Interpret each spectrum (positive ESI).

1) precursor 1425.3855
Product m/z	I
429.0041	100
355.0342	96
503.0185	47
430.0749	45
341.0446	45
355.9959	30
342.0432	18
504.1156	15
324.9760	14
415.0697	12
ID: Reads as siloxane background ion. A better scan would help confirm this. Confidence 0.93. Observed at 1590 s.

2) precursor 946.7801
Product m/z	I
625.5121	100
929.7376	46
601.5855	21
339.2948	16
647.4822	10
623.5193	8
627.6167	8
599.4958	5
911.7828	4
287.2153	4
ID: Ion formula C61H104NO6+; adduct and structure open. Observed at 1612 s.

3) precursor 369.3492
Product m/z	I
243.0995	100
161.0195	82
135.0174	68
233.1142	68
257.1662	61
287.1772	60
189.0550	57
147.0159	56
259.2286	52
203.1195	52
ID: Ion formula C27H45+; adduct and structure open. A better scan would help confirm this. Much of the strong signal is not assigned to this ion. Observed at 1646 s.

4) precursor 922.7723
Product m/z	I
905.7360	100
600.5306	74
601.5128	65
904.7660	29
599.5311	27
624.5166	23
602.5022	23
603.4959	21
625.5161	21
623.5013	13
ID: Ion formula probably C59H102NO6+. What was isolated is the M+2 isotope of that ion. Observed at 1591 s.

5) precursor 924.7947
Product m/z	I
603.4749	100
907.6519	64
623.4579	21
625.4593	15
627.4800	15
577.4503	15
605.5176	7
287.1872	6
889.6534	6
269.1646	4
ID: Ion formula probably C59H106NO6+. A better scan would help confirm this. Much of the strong signal is not assigned to this ion. Observed at 1649 s.

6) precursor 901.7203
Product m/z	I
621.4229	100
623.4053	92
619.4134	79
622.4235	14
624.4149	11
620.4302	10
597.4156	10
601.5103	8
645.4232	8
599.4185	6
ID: Ion formula C57H98NaO6+; adduct and structure open. A better scan would help confirm this. Observed at 1608 s.

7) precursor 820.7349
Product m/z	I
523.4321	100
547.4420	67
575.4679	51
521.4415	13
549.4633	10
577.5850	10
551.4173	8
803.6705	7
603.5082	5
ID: Ion formula probably C51H98NO6+. Observed at 1627 s.

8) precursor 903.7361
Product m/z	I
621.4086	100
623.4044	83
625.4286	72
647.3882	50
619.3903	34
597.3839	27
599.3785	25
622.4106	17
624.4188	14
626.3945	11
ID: Ion formula C57H100NaO6+; adduct and structure open. A better scan would help confirm this. Observed at 1637 s.

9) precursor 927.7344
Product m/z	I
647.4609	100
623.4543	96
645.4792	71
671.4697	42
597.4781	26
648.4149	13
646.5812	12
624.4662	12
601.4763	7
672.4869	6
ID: Ion formula C59H100NaO6+; adduct and structure open. A better scan would help confirm this. Observed at 1615 s.

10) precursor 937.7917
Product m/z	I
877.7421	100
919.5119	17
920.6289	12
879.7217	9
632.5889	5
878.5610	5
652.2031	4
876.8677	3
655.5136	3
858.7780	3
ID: Ion formula probably C59H105N2O6+. This ion alone may not settle the call. Observed at 1608 s.

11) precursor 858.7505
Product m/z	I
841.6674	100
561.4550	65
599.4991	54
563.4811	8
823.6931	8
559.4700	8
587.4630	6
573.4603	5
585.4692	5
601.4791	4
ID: Ion formula probably C54H100NO6+. Observed at 1609 s.

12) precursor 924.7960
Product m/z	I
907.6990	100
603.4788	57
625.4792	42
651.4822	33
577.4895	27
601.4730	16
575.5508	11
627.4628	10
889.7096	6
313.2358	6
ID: Ion formula probably C59H106NO6+. A better scan would help confirm this. Much of the strong signal is not assigned to this ion. Observed at 1639 s.

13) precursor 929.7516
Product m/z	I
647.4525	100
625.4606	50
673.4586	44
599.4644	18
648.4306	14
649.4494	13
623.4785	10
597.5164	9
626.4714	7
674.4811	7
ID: Ion formula C59H102NaO6+; adduct and structure open. A better scan would help confirm this. Observed at 1640 s.

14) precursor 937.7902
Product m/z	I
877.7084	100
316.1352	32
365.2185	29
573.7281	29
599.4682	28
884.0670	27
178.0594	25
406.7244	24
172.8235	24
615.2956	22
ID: Ion formula probably C59H105N2O6+. This ion alone may not settle the call. Observed at 1597 s.

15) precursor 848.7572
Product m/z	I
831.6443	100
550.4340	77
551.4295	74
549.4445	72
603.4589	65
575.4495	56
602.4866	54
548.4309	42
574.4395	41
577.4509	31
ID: Ion formula probably C53H100NO6+. What was isolated is the M+2 isotope of that ion. Observed at 1620 s.

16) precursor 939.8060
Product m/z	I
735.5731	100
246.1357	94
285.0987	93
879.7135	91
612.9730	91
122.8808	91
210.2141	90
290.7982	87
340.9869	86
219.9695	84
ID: Ion formula C59H107N2O6+; adduct and structure open. This ion alone may not settle the call. Observed at 1624 s.

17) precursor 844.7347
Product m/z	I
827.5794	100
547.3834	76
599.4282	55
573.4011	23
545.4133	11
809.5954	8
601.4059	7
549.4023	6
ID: Ion formula C53H98NO6+; adduct and structure open. A better scan would help confirm this. Much of the strong signal is not assigned to this ion. Observed at 1590 s.

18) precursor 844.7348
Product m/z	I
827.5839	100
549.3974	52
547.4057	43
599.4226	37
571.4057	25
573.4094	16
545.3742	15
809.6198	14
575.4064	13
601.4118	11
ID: Ion formula C53H98NO6+; adduct and structure open. A better scan would help confirm this. Much of the strong signal is not assigned to this ion. Observed at 1599 s.

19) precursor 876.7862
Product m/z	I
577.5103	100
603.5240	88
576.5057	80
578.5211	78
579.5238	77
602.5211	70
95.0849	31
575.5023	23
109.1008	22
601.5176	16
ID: Ion formula probably C55H104NO6+. What was isolated is the M+2 isotope of that ion. Observed at 1648 s.

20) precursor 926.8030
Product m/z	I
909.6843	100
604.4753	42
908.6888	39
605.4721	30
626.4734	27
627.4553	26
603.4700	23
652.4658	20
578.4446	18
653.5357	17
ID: Ion formula probably C59H106NO6+. What was isolated is the M+2 isotope of that ion. Observed at 1640 s.

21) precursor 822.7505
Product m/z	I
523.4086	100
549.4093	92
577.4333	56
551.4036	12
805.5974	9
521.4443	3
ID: Ion formula C51H100NO6+; adduct and structure open. A better scan would help confirm this. Much of the strong signal is not assigned to this ion. Observed at 1646 s.

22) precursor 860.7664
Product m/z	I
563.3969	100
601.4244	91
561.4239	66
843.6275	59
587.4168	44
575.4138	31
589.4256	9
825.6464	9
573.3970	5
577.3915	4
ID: Ion formula C54H102NO6+; adduct and structure open. A better scan would help confirm this. Much of the strong signal is not assigned to this ion. Observed at 1635 s.

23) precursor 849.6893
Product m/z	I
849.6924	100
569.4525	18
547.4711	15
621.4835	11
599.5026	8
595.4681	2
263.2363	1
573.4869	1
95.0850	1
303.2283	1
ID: Ion formula probably C53H94NaO6+. Observed at 1593 s.
Peaks: 95.0850 C7H11+; 263.2363 C18H31O+; 303.2283 C18H32NaO2+; 547.4711 C35H63O4+; 573.4869 C37H65O4+; 599.5026 C39H67O4+; 621.4835 C39H66NaO4+; 849.6924 C53H94NaO6+ precursor

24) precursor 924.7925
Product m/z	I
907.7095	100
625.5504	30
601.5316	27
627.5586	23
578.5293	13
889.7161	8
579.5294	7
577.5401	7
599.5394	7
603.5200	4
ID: Ion formula probably C59H106NO6+. A better scan would help confirm this. Much of the strong signal is not assigned to this ion. Observed at 1631 s.

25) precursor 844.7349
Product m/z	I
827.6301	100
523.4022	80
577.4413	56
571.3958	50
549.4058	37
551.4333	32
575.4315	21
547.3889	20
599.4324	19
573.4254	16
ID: Ion formula probably C53H98NO6+. Observed at 1610 s.

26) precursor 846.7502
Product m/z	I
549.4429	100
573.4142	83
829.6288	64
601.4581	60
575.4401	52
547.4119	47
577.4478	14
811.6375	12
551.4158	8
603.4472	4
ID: Ion formula C53H100NO6+; adduct and structure open. A better scan would help confirm this. Much of the strong signal is not assigned to this ion. Observed at 1626 s.

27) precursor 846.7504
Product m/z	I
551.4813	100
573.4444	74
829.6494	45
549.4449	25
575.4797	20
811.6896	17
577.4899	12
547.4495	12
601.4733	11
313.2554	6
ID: Ion formula C53H100NO6+; adduct and structure open. A better scan would help confirm this. Much of the strong signal is not assigned to this ion. Observed at 1635 s.

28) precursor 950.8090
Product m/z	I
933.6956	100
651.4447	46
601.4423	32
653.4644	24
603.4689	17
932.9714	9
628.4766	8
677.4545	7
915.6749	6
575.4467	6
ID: Ion formula probably C61H108NO6+. A better scan would help confirm this. Much of the strong signal is not assigned to this ion. Observed at 1638 s.

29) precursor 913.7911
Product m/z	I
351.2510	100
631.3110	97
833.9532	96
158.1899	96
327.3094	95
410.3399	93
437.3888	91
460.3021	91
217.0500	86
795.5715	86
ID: Ion formula probably C57H105N2O6+. This ion alone may not settle the call. Observed at 1622 s.

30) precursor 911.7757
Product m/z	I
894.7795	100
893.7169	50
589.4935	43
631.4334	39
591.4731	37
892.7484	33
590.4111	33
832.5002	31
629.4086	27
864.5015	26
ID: Ion formula probably C57H103N2O6+. This ion alone may not settle the call. Observed at 1607 s.

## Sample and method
Organism or sample type: Homo sapiens
Mass spectrometer: LTQ Velos ETD
Method: LC-MS/MS lipidomics positive mode
Material: blood plasma
Clinical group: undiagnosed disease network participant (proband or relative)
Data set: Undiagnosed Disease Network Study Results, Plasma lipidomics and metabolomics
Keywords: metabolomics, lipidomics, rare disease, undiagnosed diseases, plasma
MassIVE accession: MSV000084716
